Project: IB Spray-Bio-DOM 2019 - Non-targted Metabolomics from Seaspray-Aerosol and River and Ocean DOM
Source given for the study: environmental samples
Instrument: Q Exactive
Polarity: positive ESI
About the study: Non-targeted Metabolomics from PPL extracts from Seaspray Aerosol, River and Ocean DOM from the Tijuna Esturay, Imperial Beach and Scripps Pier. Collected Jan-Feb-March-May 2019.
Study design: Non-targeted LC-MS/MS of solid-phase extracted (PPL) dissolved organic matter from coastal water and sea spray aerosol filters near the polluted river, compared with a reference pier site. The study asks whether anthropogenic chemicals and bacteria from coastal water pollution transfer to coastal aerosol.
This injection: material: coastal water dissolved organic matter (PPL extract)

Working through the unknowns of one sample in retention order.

{"id": "F1", "precMz": 293.1960, "precursorCharge": "1+", "rtSec": 344, "mz": [79.0545,81.0701,83.0857,89.0598,97.1013,99.0441,107.0856,125.0962,133.0860,143.1067,145.1013,159.1170,169.1225,173.0962,187.1120,187.1329,201.0909,201.1275,229.1225,247.1331,275.1282,275.1867], "int": [11,14,13,29,56,16,19,84,15,13,11,11,100,11,16,20,11,14,19,22,21,52], "annotation": ["C6H7+","C6H9+","C6H11+","C4H9O2+","C7H13+","C5H7O2+","C8H11+","C8H13O+","C6H13O3+","C8H15O2+","C11H13+","C12H15+","","","","C10H19O3+","","","","","",""]}
Call: Likely formula C14H28O6 ([M+H]+, ion C14H29O6+).

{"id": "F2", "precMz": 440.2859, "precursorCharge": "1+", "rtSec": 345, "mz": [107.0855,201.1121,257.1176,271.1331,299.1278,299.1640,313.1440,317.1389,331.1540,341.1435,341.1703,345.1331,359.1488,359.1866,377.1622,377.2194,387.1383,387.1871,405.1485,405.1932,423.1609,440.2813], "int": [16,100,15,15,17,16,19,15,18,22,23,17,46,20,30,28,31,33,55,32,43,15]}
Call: Best ion formula, uncertain: C20H42NO9+. A better scan would help confirm this. Much of the strong signal is not assigned to this ion.

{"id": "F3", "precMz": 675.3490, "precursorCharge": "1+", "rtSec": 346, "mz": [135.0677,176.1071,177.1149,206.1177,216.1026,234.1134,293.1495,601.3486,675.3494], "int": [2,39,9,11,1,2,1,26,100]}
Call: Mass differences fit C2H2O3 to 601.3486. Ranked ion formulas (unconfirmed): C35H51N2O11+ 0.34.

{"id": "F4", "precMz": 407.1701, "precursorCharge": "1+", "rtSec": 346, "mz": [105.0698,109.0650,157.1010,171.1169,241.1227,255.1383,269.1178,269.1533,283.1329,297.1483,301.1441,315.1598,325.1438,329.1386,343.1545,347.1949,361.1659,371.1464,371.1920,389.1580,389.2067,407.1694], "int": [17,16,18,17,16,19,15,15,20,21,17,20,23,19,41,16,25,24,16,41,19,100], "annotation": ["C8H9+","C7H9O+","C12H13+","C13H15+","C16H17O2+","C17H19O2+","C17H17O3+","C18H21O2+","C18H19O3+","C19H21O3+","C18H21O4+","C19H23O4+ loss of C2H4O4","C20H21O4+ loss of CH6O4","C19H21O5+ loss of C2H6O3","C20H23O5+ loss of CH2O2 + H2O","","","","","","","precursor"]}
Call: Likely formula C21H26O8 ([M+H]+, ion C21H27O8+). Likely class: Prenol lipids.

{"id": "F5", "precMz": 400.2483, "precursorCharge": "1+", "rtSec": 348, "mz": [144.0808,187.1344,189.1397,200.1434,212.1440,214.1592,215.1672,259.1329,270.2220,273.1484,287.1280,301.1438,305.1385,319.1542,329.1380,337.1276,337.1649,347.1492,351.1437,365.1599,383.1716,400.2488], "int": [1,3,1,15,2,7,33,1,3,1,1,2,1,3,1,1,2,3,1,5,2,100], "annotation": ["C10H10N+","","","C14H18N+","C15H18N+","C15H20N+","C15H21N+•","","C19H28N+","","","C18H21O4+ loss of C6H13N","","","","","","","","","","precursor"]}
Call: Best ion formula, uncertain: C24H34NO4+.

{"id": "F6", "precMz": 321.1696, "precursorCharge": "1+", "rtSec": 353, "mz": [87.0442,138.0916,145.1012,152.0708,157.1013,159.1169,164.0708,171.1169,173.0964,187.1119,196.0971,215.1084,215.1435,229.1228,257.1179,257.1539,275.1284,275.1646,285.1490,303.1241,303.1594,321.1704], "int": [15,24,16,16,18,15,100,17,17,18,19,16,17,20,19,29,21,23,27,19,38,61], "annotation": ["C4H7O2+","","C11H13+","","C12H13+","C12H15+","","C13H15+","C12H13O+","C13H15O+","","","C15H19O+","C15H17O2+ loss of C3H8O3","C16H17O3+ loss of C2H8O2","C17H21O2+ loss of CH2O2 + H2O","C16H19O4+ loss of C2H6O","C17H23O3+ loss of CH2O2","C18H21O3+ loss of 2 H2O","","C18H23O4+ loss of H2O","precursor"]}
Call: Likely formula C18H24O5 ([M+H]+, ion C18H25O5+).

{"id": "F7", "precMz": 437.1808, "precursorCharge": "1+", "rtSec": 355, "mz": [83.0494,93.0699,95.0493,107.0858,109.0648,135.0806,157.1014,173.0959,187.1117,189.0912,255.1394,267.1382,309.1481,313.1437,327.1596,355.1540,359.1486,373.1643,391.1752,401.1561,419.1678,437.1795], "int": [19,21,19,21,21,18,18,18,19,19,18,18,18,19,21,27,19,32,31,38,42,100], "annotation": ["C5H7O+","C7H9+","C6H7O+","C8H11+","C7H9O+","C9H11O+","C12H13+","C12H13O+","C13H15O+","C12H13O2+","","C18H19O2+","C20H21O3+","C19H21O4+","C20H23O4+","C21H23O5+ loss of CH6O4","C20H23O6+ loss of C2H6O3","C21H25O6+ loss of CH2O2 + H2O","C21H27O7+ loss of CH2O2","","","precursor"]}
Call: Likely formula C22H28O9 ([M+H]+, ion C22H29O9+).

{"id": "F8", "precMz": 319.2118, "precursorCharge": "1+", "rtSec": 356, "mz": [79.0545,81.0701,89.0598,97.1013,99.0442,107.0855,125.0962,136.0757,157.1010,164.0707,169.1224,171.1171,185.1324,187.1330,213.1273,227.1433,241.1223,255.1381,259.1338,273.1490,301.1445,301.1808], "int": [15,18,21,40,25,23,51,21,15,30,100,16,13,18,20,13,13,22,18,30,32,14], "annotation": ["C6H7+","C6H9+","C4H9O2+","C7H13+","C5H7O2+","C8H11+","C8H13O+","","C12H13+","","C10H17O2+","C13H15+","C14H17+","C10H19O3+","","","","","","","",""]}
Call: Likely formula C16H32O7 ([M+H-H2O]+, ion C16H31O6+). A better scan would help confirm this.

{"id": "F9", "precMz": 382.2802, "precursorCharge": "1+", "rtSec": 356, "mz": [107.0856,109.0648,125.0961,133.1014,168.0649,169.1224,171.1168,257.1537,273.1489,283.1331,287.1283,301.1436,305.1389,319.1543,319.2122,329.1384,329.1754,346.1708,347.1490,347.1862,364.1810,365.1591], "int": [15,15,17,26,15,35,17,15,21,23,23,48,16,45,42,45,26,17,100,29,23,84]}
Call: Best ion formula, uncertain: C18H40NO7+. A better scan would help confirm this. Much of the strong signal is not assigned to this ion.

{"id": "F10", "precMz": 393.1910, "rtSec": 360, "mz": [107.0857,109.0649,145.1011,213.1277,227.1069,241.1224,255.1377,269.1536,283.1332,283.1691,301.1440,311.1641,315.1599,329.1385,329.1756,347.1490,347.1872,357.1320,357.1702,375.1439,375.1812,393.1923], "int": [32,33,32,31,32,37,40,33,47,35,42,45,34,61,67,51,30,38,54,61,57,100], "annotation": ["C8H11+","C7H9O+","C11H13+","C15H17O+","C15H15O2+","C16H17O2+","C17H19O2+","C18H21O2+","C18H19O3+","C19H23O2+","C18H21O4+ loss of C3H8O3","C20H23O3+ loss of CH6O4","C19H23O4+ loss of C2H6O3","C19H21O5+ loss of C2H8O2","C20H25O4+ loss of CH2O2 + H2O","C19H23O6+ loss of C2H6O","","","C21H25O5+ loss of 2 H2O","","C21H27O6+ loss of H2O","precursor"]}
Call: Likely formula C21H28O7 ([M+H]+, ion C21H29O7+).

{"id": "F11", "precMz": 421.1858, "precursorCharge": "1+", "rtSec": 361, "mz": [95.0494,105.0699,107.0857,109.0649,119.0856,123.0805,145.1012,157.1017,211.1125,227.1079,255.1377,269.1537,297.1484,311.1643,329.1755,339.1597,343.1554,357.1729,375.1838,385.1629,403.1753,421.1868], "int": [22,21,24,24,28,22,24,22,23,21,21,24,27,32,24,36,21,48,26,38,55,100], "annotation": ["C6H7O+","C8H9+","C8H11+","C7H9O+","C9H11+","C8H11O+","C11H13+","C12H13+","C15H15O+","","C17H19O2+","C18H21O2+","C19H21O3+","C20H23O3+","C20H25O4+ loss of C2H4O4","C21H23O4+ loss of CH6O4","","","","","C22H27O7+ loss of H2O","precursor"]}
Call: Likely formula C22H28O8 ([M+H]+, ion C22H29O8+).
Candidates for C22H28O8 [M+H]+, with the chance of each: CC1CC12C(=O)C1=C(C(=O)C2O)C2(C)CCCC(C)(CC(=O)O)C2C(O)C1OC=O (0.10) | other (0.90)

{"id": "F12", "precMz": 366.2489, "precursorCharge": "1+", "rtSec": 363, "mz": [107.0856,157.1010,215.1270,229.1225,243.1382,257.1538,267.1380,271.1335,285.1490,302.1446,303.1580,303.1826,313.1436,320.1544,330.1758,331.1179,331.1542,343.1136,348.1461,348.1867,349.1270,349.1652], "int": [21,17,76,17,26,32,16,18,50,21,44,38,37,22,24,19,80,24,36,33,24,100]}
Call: Best ion formula, uncertain: C17H36NO7+. This ion alone may not settle the call. Much of the strong signal is not assigned to this ion.

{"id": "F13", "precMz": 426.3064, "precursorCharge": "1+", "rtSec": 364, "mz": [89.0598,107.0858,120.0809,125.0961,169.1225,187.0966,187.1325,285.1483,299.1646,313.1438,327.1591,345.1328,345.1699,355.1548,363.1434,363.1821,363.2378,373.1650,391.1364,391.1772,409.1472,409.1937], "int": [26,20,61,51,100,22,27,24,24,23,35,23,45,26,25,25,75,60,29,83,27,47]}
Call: Best ion formula, uncertain: C20H44NO8+. A better scan would help confirm this.

{"id": "F14", "precMz": 299.1620, "precursorCharge": "1+", "rtSec": 365, "mz": [83.0857,98.9842,101.0962,107.0857,109.0650,119.0855,123.0806,124.9999,133.1011,143.0105,143.0816,175.1121,199.0731,203.1063,215.0820,217.1224,221.1162,235.1323,243.0997,263.1281,281.1360,299.1624], "int": [33,21,53,3,3,3,3,6,3,19,3,3,100,3,12,3,4,5,3,4,5,35], "annotation": ["C6H11+","H4O4P+","C6H13O+","","","","","C2H6O4P+","","C2H8O5P+","","","C6H16O5P+","","","","","","","","","precursor"]}
Call: [M+H]+ of C12H27O6P; best candidate, uncertain: Bis(2-butoxyethyl) hydrogen phosphate, CCCCOCCOP(=O)(O)OCCOCCCC.
Candidates for C12H27O6P [M+H]+, with the chance of each: Bis(2-butoxyethyl) hydrogen phosphate, CCCCOCCOP(=O)(O)OCCOCCCC (0.61) | other (0.39)

{"id": "F15", "precMz": 335.1491, "precursorCharge": "1+", "rtSec": 367, "mz": [107.0856,157.1014,159.1170,171.1168,173.0961,183.1169,187.1118,201.1277,215.1076,229.1226,243.1382,257.1176,271.1331,271.1693,275.1285,289.1439,289.1799,299.1281,299.1642,317.1388,317.1755,335.1484], "int": [19,22,22,22,20,20,22,20,20,30,30,21,39,27,22,45,20,26,24,52,43,100], "annotation": ["C8H11+","C12H13+","C12H15+","C13H15+","C12H13O+","C14H15+","C13H15O+","C14H17O+","C14H15O2+","C15H17O2+","C16H19O2+ loss of C2H4O4","C16H17O3+ loss of C2H6O3","C17H19O3+ loss of CH2O2 + H2O","","C16H19O4+ loss of C2H4O2","C17H21O4+ loss of CH2O2","","C18H19O4+ loss of 2 H2O","","C18H21O5+ loss of H2O","","precursor"]}
Call: Likely formula C18H22O6 ([M+H]+, ion C18H23O6+).

{"id": "F16", "precMz": 544.3327, "precursorCharge": "1+", "rtSec": 367, "mz": [83.0856,89.0597,95.0855,99.0440,111.0805,133.0859,139.0754,157.0861,175.0965,177.1122,183.1016,201.1121,227.1276,245.1385,289.1646,333.1909,377.2170,421.2431,465.2696,509.2957], "int": [6,13,1,3,4,9,1,2,2,2,6,100,2,18,14,6,2,2,1,6], "annotation": ["C6H11+","C4H9O2+","","","","C6H13O3+","","","","","C10H15O3+","C10H17O4+","","C12H21O5+","C14H25O6+","","","","","C24H45O11+ loss of H2O + NH3"]}
Call: [M+NH4]+ of C24H46O12; best candidate, uncertain: O=C(CCCCCCC(=O)OCCOCCOCCOCCO)OCCOCCOCCOCCO. Likely class: Fatty Acyls.
Candidates for C24H46O12 [M+NH4]+, with the chance of each: O=C(CCCCCCC(=O)OCCOCCOCCOCCO)OCCOCCOCCOCCO (0.62) | other (0.38)

{"id": "F17", "precMz": 527.3061, "precursorCharge": "1+", "rtSec": 367, "mz": [79.0544,83.0857,89.0599,93.0700,95.0493,95.0856,99.0440,111.0806,119.0855,121.0648,133.0859,133.1015,139.0753,157.0861,165.0912,175.0976,183.1018,201.1123,227.1278,245.1386,289.1646,333.1908], "int": [2,10,16,2,2,3,5,6,1,2,6,1,2,3,2,2,9,100,2,19,14,4], "annotation": ["","C6H11+","C4H9O2+ (piece *CCOCCO)","","","","C5H7O2+","C7H11O+","","","C6H13O3+ (piece *CCOCCOCCO)","","","","","","C10H15O3+","C10H17O4+","","C12H21O5+","C14H25O6+",""]}
Call: Likely O=C(CCCCCCC(=O)OCCOCCOCCOCCO)OCCOCCOCCOCCO (C24H46O12, [M+H]+).
Candidates for C24H46O12 [M+H]+, with the chance of each: O=C(CCCCCCC(=O)OCCOCCOCCOCCO)OCCOCCOCCOCCO (0.73) | other (0.27)

{"id": "F18", "precMz": 328.2274, "precursorCharge": "1+", "rtSec": 368, "mz": [201.1513,214.1591,229.1828,247.1331,265.1440,275.1279,293.1384,296.2223,311.1487,328.2274], "int": [1,23,100,2,2,1,3,1,2,89], "annotation": ["","C15H20N+","C16H23N+•","","","","","","","precursor"]}
Call: Best ion formula, uncertain: C21H30NO2+.

{"id": "F19", "precMz": 368.2280, "precursorCharge": "1+", "rtSec": 369, "mz": [89.0598,111.0804,125.0598,133.0863,143.0704,169.0861,187.0965,201.1122,259.1320,269.1529,287.1284,287.1643,305.1382,305.1745,315.1226,315.1593,319.1774,333.1327,333.1699,350.1631,351.1434,351.1818], "int": [7,3,4,3,5,16,5,100,3,3,4,6,6,4,3,11,6,6,15,4,7,7], "annotation": ["C4H9O2+","","","","C7H11O3+","C9H13O3+","C9H15O4+","C10H17O4+","","","","","","","","","","","","","",""]}
Call: [M+NH4]+ of C16H30O8; a weak lead is O=C(O)CCCCCCC(=O)OCCOCCOCCOCCO or something close to it.

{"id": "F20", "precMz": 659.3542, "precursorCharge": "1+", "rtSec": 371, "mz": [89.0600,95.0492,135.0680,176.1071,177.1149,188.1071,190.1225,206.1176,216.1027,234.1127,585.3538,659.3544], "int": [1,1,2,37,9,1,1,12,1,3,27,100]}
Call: Mass differences fit C2H2O3 to 585.3538. Ranked ion formulas (unconfirmed): C35H51N2O10+ 0.41.

{"id": "F21", "precMz": 433.3064, "precursorCharge": "1+", "rtSec": 372, "mz": [93.0699,95.0855,98.0599,105.0700,107.0854,109.0650,119.0856,121.1014,131.0858,133.1012,145.1011,157.1011,164.1071,183.1169,323.1641,351.1594,369.1685,397.1595,397.2830,415.1726,415.2955,433.3065], "int": [6,6,6,6,8,6,7,5,5,6,5,6,30,5,6,6,5,5,6,13,17,100], "annotation": ["C7H9+","C7H11+","C5H8NO+","C8H9+","C8H11+","C7H9O+","C9H11+","C9H13+","C10H11+","C10H13+","C11H13+","C12H13+","C10H14NO+","C14H15+","","","","","","","C25H39N2O3+ loss of H2O","precursor"]}
Call: Best ion formula, uncertain: C25H41N2O4+.

{"id": "F22", "precMz": 347.2065, "precursorCharge": "1+", "rtSec": 373, "mz": [79.0544,81.0701,83.0857,89.0598,93.0701,97.1013,99.0441,107.0856,109.1013,125.0962,135.0805,189.1121,197.1172,215.1280,259.1541,283.1329,283.1689,301.1434,303.1807,329.1385,329.1752,347.2045], "int": [4,4,5,8,3,16,23,8,4,17,5,4,18,100,32,3,3,5,10,4,4,9], "annotation": ["C6H7+","C6H9+","C6H11+","C4H9O2+","","C7H13+","C5H7O2+","C8H11+","","C8H13O+","C9H11O+","C9H17O4+","C11H17O3+","C11H19O4+","C13H23O5+ loss of C4H8O2","","","","C15H27O6+ loss of C2H4O","","","precursor"]}
Call: [M+H]+ of C17H30O7; a weak lead is 1,4,7,10,13-pentaoxacyclodocosane-14,22-dione, O=C1CCCCCCCC(=O)OCCOCCOCCOCCO1 or something close to it.
Candidates, with the chance of each: 1,4,7,10,13-pentaoxacyclodocosane-14,22-dione, O=C1CCCCCCCC(=O)OCCOCCOCCOCCO1 as [M+H]+ (0.22) | bis[2-(2-hydroxyethoxy)ethyl] nonanedioate, O=C(CCCCCCCC(=O)OCCOCCO)OCCOCCO as [M+H-H2O]+ (0.06) | other (0.72)
